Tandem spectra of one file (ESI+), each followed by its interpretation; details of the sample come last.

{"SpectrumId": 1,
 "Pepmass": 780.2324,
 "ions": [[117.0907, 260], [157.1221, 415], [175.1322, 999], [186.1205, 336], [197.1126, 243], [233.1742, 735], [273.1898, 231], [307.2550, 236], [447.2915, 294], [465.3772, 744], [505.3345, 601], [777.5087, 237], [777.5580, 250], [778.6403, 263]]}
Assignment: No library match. Formula: undetermined. Low-mass fragments fit 157.1221 C9H17O2+, 117.0907 C6H13O2+. Elutes at 10.4 min.

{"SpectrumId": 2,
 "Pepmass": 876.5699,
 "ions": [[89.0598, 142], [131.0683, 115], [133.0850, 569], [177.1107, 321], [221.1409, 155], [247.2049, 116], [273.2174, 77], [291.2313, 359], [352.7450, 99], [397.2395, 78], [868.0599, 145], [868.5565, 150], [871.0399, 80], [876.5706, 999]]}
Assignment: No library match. Formula: undetermined. Low-mass fragments fit 89.0598 C4H9O2+. Possible markers: 89.0598 (polyethylene glycol unit). Elutes at 6.8 min.

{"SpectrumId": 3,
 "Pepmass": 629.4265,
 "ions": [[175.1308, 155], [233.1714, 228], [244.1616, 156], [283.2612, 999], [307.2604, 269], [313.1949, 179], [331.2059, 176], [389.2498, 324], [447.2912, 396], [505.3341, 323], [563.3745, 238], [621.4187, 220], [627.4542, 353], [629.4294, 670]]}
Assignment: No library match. Formula: undetermined. Elutes at 11.2 min.

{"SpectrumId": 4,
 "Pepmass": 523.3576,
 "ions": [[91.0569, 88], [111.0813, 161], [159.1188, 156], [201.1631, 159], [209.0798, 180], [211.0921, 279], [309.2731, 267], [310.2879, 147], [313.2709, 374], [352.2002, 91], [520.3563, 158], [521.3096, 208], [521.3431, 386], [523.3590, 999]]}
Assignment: Tentative composition C28H52NaO7+. A better scan would help confirm this. Elutes at 9.0 min.

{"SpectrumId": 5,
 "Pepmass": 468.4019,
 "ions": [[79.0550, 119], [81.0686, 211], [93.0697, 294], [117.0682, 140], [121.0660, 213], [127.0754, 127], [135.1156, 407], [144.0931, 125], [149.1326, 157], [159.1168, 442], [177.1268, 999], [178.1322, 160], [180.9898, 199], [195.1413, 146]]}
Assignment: Tentative composition C28H54NO4+. A better scan would help confirm this. Estimated probability 0.80. Elutes at 10.3 min.
Peak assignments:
  93.0697 = C7H9+
  127.0754 = C7H11O2+
  135.1156 = C10H15+
  144.0931 = C11H12+•
  149.1326 = C11H17+
  159.1168 = C12H15+
  177.1268 = C12H17O+

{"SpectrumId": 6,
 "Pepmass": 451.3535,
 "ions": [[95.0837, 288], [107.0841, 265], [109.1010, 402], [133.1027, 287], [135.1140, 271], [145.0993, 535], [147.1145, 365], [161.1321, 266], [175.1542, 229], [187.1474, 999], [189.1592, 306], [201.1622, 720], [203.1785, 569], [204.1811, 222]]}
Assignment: Ion formula C31H47O2+; adduct and structure open. A better scan would help confirm this. Elutes at 9.2 min.

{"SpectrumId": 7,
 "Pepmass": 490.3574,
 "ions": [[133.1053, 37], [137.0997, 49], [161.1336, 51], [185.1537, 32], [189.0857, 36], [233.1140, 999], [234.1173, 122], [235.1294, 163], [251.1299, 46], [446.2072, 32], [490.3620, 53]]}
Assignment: C28H50NaO5+; most likely C28H50O5 as [M+Na]+. No structure assigned. The selected precursor is its M+1 isotope peak. Estimated probability 0.79. Elutes at 9.7 min.

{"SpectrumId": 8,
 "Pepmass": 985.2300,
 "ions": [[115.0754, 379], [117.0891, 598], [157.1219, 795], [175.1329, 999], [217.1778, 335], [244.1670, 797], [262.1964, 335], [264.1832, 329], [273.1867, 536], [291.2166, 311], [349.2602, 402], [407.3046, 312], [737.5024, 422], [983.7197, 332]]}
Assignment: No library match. Formula: undetermined. Low-mass fragments fit 157.1219 C9H17O2+, 115.0754 C6H11O2+. Elutes at 12.0 min.

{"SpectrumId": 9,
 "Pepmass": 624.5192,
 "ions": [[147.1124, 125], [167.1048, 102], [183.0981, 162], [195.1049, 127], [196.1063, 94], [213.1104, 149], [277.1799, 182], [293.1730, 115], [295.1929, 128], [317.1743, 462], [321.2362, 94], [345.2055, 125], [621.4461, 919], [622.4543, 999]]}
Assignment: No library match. Formula: undetermined. Low-mass fragments fit 147.1124 C6H15N2O2+. Elutes at 10.9 min.

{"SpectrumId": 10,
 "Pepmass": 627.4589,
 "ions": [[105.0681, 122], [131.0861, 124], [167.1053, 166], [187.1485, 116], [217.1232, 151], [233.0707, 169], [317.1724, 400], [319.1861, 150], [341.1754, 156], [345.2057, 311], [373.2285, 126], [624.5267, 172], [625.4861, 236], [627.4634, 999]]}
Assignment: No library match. Formula: undetermined. Elutes at 10.9 min.

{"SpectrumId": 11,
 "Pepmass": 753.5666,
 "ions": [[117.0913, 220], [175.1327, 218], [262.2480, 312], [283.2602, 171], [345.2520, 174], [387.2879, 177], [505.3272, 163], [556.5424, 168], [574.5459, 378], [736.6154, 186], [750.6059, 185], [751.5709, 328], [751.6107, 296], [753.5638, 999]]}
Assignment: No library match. Formula: undetermined. Low-mass fragments fit 117.0913 C6H13O2+. Elutes at 12.5 min.

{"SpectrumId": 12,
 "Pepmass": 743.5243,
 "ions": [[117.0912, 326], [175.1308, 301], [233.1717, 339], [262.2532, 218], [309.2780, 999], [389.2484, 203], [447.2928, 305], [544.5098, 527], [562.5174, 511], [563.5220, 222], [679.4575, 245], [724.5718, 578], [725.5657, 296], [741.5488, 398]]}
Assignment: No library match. Formula: undetermined. Low-mass fragments fit 117.0912 C6H13O2+. Elutes at 11.0 min.

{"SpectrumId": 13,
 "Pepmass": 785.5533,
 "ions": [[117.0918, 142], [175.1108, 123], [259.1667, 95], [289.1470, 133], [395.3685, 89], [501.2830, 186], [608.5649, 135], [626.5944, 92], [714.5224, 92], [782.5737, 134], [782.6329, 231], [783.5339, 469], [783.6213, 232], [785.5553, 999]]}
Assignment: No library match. Formula: undetermined. Elutes at 11.4 min.

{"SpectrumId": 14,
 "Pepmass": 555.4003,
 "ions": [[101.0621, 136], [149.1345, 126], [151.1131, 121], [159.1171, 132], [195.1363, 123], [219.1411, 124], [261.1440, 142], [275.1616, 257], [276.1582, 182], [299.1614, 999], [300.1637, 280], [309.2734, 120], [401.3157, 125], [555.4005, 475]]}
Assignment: Tentative composition C33H56NaO5+. Estimated probability 0.60. Elutes at 10.3 min.
Peak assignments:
  159.1171 = C12H15+
  261.1440 = C14H22NaO3+
  275.1616 = C15H24NaO3+
  299.1614 = C17H24NaO3+
  555.4005 = C33H56NaO5+ (precursor)

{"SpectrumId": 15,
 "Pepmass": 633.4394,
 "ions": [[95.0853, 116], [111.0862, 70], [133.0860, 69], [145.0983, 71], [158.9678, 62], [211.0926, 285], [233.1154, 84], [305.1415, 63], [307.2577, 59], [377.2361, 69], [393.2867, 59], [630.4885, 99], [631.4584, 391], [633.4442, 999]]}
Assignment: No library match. Formula: undetermined. Low-mass fragments fit 133.0860 C6H13O3+, 95.0853 C7H11+. Possible markers: 133.0860 (polyethylene glycol unit). Elutes at 10.2 min.

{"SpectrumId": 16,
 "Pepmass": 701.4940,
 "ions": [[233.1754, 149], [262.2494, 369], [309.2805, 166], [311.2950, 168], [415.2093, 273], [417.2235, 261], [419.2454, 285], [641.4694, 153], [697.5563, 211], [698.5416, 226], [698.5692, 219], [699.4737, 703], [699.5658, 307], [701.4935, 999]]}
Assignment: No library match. Formula: undetermined. Elutes at 10.4 min.

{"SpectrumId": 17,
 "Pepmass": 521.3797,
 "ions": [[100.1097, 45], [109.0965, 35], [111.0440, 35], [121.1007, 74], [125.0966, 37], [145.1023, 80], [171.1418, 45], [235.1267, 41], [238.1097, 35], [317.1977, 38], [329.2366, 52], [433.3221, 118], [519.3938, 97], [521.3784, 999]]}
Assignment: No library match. Formula: undetermined. Low-mass fragments fit 121.1007 C9H13+, 111.0440 C6H7O2+. Elutes at 10.1 min.

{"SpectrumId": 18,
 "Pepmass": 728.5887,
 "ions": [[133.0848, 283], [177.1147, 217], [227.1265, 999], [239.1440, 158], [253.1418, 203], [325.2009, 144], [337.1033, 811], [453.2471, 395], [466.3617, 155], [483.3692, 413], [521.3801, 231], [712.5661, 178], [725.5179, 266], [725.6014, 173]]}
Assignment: Tentative composition C38H82NO11+. A better scan would help confirm this. Elutes at 9.8 min.

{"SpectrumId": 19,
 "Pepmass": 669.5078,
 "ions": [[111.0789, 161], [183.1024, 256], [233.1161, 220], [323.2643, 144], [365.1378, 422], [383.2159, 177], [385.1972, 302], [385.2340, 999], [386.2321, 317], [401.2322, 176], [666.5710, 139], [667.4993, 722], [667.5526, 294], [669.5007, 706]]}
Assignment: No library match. Formula: undetermined. Elutes at 11.0 min.

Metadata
Species: Homo sapiens
MS platform: maXis
Study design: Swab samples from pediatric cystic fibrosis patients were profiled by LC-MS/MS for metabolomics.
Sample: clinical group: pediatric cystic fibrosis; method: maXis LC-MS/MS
Project: Pediatric CF samples
MassIVE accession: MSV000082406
